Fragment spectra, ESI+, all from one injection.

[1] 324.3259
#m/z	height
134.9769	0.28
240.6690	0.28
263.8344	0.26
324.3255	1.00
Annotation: Composition C21H42NO+; not identified further. A better scan would help confirm this. RT = 3.3 min Collision energy 30.

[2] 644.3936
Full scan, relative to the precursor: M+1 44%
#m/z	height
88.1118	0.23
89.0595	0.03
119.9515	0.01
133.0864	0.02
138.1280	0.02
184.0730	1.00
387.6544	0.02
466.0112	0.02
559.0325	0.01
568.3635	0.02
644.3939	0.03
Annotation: By mass alone: 88.1118 C5H14N+. Ranked ion formulas (unconfirmed): C40H54NO6+ 0.48. RT = 2.9 min Collision energy 30.

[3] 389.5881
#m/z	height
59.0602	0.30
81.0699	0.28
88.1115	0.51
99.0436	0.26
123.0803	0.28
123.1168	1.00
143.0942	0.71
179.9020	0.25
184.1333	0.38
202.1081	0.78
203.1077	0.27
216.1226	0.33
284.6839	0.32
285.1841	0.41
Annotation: By mass alone: 123.1168 C9H15+, 123.0803 C8H11O+, 99.0436 C5H7O2+, 88.1115 C5H14N+, 81.0699 C6H9+, 59.0602 C2H7N2+. The spectrum may be mixed. RT = 3.1 min Collision energy 30.

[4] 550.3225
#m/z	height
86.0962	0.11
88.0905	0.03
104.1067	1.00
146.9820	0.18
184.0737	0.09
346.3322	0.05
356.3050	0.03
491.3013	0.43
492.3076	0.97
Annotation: By mass alone: 104.1067 C5H14NO+, 86.0962 C5H12N+. The spectrum may be mixed. RT = 3.3 min Collision energy 30.

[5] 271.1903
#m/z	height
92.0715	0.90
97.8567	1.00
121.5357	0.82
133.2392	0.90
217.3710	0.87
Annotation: Best ion formula, uncertain: C15H27O4+. Another ion of the same compound would help confirm this. Some main peaks are unassigned, so the spectrum may be mixed. The spectrum may be mixed. RT = 3.2 min Collision energy 30.

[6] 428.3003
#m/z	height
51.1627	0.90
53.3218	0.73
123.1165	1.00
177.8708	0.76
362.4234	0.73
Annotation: Best ion formula, uncertain: C23H42NO6+. Some main peaks are unassigned, so the spectrum may be mixed. RT = 1.2 min Collision energy 30.

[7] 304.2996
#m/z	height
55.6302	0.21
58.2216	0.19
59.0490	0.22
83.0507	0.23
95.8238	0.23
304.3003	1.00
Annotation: Best ion formula, uncertain: C21H38N+. A better scan would help confirm this. Some main peaks are unassigned, so the spectrum may be mixed. The spectrum may be mixed. RT = 1.6 min Collision energy 30.

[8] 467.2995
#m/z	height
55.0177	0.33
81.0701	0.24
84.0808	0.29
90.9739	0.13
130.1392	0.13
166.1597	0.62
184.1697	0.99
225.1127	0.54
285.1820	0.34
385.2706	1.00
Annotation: By mass alone: 84.0808 C5H10N+, 81.0701 C6H9+, 55.0177 C3H3O+. RT = 1.3 min Collision energy 30.

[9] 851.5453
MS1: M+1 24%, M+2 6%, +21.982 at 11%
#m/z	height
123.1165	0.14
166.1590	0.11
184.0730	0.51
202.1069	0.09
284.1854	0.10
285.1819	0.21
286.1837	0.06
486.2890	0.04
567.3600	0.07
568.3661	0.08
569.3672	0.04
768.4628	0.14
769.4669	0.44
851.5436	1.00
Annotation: By mass alone: 166.1590 C11H20N+, 123.1165 C9H15+. RT = 3.4 min Collision energy 30.

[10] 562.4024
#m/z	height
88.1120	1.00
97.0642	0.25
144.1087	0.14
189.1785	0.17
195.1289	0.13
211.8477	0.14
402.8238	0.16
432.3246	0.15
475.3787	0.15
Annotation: By mass alone: 97.0642 C6H9O+, 88.1120 C5H14N+. Ranked ion formulas (unconfirmed): C33H57NO4P+ 0.10. The spectrum may be mixed. RT = 3.1 min Collision energy 30.

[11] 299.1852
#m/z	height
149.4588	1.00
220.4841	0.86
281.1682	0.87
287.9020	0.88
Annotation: Best ion formula, uncertain: C16H27O5+. Another ion of the same compound would help confirm this. Some main peaks are unassigned, so the spectrum may be mixed. The spectrum may be mixed. RT = 2.2 min Collision energy 30.

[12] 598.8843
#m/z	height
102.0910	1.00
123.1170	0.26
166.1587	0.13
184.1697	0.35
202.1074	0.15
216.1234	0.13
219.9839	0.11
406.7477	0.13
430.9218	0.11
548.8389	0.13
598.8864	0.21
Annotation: By mass alone: 166.1587 C11H20N+, 123.1170 C9H15+, 102.0910 C5H12NO+. RT = 1.2 min Collision energy 30.

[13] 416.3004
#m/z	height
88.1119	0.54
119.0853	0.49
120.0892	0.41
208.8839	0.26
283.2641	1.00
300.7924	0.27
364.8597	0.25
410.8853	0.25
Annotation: By mass alone: 119.0853 C9H11+, 88.1119 C5H14N+. The spectrum may be mixed. RT = 3.2 min Collision energy 30.

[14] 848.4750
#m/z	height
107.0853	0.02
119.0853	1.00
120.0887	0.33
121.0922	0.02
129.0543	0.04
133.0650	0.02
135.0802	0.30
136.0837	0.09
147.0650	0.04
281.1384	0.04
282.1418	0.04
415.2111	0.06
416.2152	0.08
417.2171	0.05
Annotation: By mass alone: 135.0802 C9H11O+, 119.0853 C9H11+. RT = 1.2 min Collision energy 30.

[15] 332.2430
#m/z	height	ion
95.0851	0.38	C7H11+
138.8497	0.43
169.0859	1.00	C9H13O3+
317.2781	0.48
Annotation: Best ion formula, uncertain: C17H34NO5+. Confidence 0.70. The spectrum may be mixed. RT = 2.5 min Collision energy 30.

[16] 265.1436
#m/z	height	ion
54.0581	0.10
55.1389	0.09
70.2796	0.09
84.7072	0.10
149.0231	1.00	C8H5O3+
Annotation: Best ion formula, uncertain: C15H21O4+. Another ion of the same compound would help confirm this. Confidence 0.62. The spectrum may be mixed. RT = 2.1 min Collision energy 30.

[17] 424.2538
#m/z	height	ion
54.0624	0.42
71.0857	0.45	C5H11+
85.1011	0.46	C6H13+
88.1120	0.46	C5H14N+
89.0595	0.99	C4H9O2+
97.1322	0.43
133.0860	1.00	C6H13O3+
170.7885	0.42
175.9772	0.43
239.1486	0.52	C10H23O6+
Annotation: Best ion formula, uncertain: C19H38NO9+. Another ion of the same compound would help confirm this. Confidence 0.66. The spectrum may be mixed. RT = 3.0 min Collision energy 30.

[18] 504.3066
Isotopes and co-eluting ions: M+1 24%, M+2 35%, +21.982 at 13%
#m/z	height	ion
58.3197	0.21
88.1120	0.37	C5H14N+
123.0797	0.26	C8H11O+
363.2893	1.00	C23H39O3+
Annotation: Ion C25H47NO7P+, likely [M+H]+ of C25H46NO7P; structure open. A better scan would help confirm this. Confidence 0.70. RT = 3.0 min Collision energy 30.

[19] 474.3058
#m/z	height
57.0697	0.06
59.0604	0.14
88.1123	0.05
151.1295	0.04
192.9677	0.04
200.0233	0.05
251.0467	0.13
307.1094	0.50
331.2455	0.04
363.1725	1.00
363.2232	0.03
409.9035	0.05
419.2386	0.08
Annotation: By mass alone: 59.0604 C2H7N2+, 57.0697 C4H9+. The spectrum may be mixed. RT = 3.0 min Collision energy 30.

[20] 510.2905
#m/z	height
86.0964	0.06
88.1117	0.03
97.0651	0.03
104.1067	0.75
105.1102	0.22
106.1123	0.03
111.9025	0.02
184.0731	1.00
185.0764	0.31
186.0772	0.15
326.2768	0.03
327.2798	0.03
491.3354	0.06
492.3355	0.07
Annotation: By mass alone: 104.1067 C5H14NO+, 86.0964 C5H12N+. The spectrum may be mixed. RT = 2.9 min Collision energy 30.

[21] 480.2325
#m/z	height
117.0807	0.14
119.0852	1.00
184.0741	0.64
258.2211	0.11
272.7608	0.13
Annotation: By mass alone: 119.0852 C9H11+. The spectrum may be mixed. RT = 1.7 min Collision energy 30.

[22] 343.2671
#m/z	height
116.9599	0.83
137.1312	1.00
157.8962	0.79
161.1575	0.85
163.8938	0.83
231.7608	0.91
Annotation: Best ion formula, uncertain: C19H36NO4+. The selected precursor is its M+1 isotope peak. RT = 1.2 min Collision energy 30.

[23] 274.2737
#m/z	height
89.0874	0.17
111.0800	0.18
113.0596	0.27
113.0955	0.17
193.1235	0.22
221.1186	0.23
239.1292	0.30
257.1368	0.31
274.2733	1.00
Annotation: Best ion formula, uncertain: C16H36NO2+. RT = 1.3 min Collision energy 30.

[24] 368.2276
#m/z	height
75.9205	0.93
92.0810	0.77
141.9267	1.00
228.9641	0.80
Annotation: Best ion formula, uncertain: C16H34NO8+. Another ion of the same compound would help confirm this. Some main peaks are unassigned, so the spectrum may be mixed. The spectrum may be mixed. RT = 3.0 min Collision energy 30.

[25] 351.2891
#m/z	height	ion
71.0860	0.42	C5H11+
83.0490	0.48	C5H7O+
109.1011	0.52	C8H13+
123.0798	0.64	C8H11O+
135.1194	0.34
137.1325	1.00	C10H17+
216.9106	0.36
351.2875	0.50	precursor
Annotation: Best ion formula, uncertain: C22H39O3+. Confidence 0.61. The spectrum may be mixed. RT = 2.4 min Collision energy 30.
Ranked candidates for C22H38O3 [M+H]+: Tornabeatin A, CCCCCCC=CCCCCCCCC=C1CC(C)(CO)OC1=O 10% | C=CC(C)(CCC=C(C)C)OC(=O)CC1(C)CCC(C(C)C)C(O)C1 5% | none of these 85%

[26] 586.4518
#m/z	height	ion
71.0858	0.47	C5H11+
80.9847	0.33
89.0594	0.65	C4H9O2+
102.8832	0.37
133.0858	1.00	C6H13O3+
145.8915	0.36
177.1118	0.38	C8H17O4+
247.1374	0.50
405.9097	0.32
Annotation: Ion C29H64NO10+, likely [M+NH4]+ of C29H60O10; structure open. Confidence 0.74. RT = 2.2 min Collision energy 30.
Ranked candidates for C29H60O10 [M+NH4]+: CCCCCCCCCCCOCCOCCOCCOCCOCCOCCOCCOCCOCCO 43% | CCCCCCOCCOCCOCCOCCOCCOCCOCCOCCOCCOCCCCC 4% | none of these 53%

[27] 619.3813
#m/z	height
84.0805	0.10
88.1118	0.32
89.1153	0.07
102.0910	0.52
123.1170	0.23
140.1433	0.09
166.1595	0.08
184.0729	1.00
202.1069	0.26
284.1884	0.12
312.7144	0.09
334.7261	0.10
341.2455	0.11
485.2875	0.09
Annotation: By mass alone: 140.1433 C9H18N+, 123.1170 C9H15+, 102.0910 C5H12NO+, 88.1118 C5H14N+, 84.0805 C5H10N+. The spectrum may be mixed. RT = 3.6 min Collision energy 30.

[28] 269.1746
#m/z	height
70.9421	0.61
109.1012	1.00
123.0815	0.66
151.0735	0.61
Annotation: Best ion formula, uncertain: C15H25O4+. The spectrum may be mixed. RT = 3.3 min Collision energy 30.

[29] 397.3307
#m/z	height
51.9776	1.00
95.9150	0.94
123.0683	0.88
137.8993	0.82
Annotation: Best ion formula, uncertain: C24H45O4+. A better scan would help confirm this. Some main peaks are unassigned, so the spectrum may be mixed. The spectrum may be mixed. RT = 3.2 min Collision energy 30.

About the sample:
Organism or sample type: Caenorhabditis elegans
MS platform: Thermo Orbitrap ID-X Tribrid
Method: positive mode lipidomics, C18
Time: day 1 adult
Material: whole worms (day 1 adults)
Medium: NGM plates with OP50, 51 mM NaCl
Genotype: osm-8(dr170) mutant
Sample metadata: sample source: C.Elegans tissue
Study: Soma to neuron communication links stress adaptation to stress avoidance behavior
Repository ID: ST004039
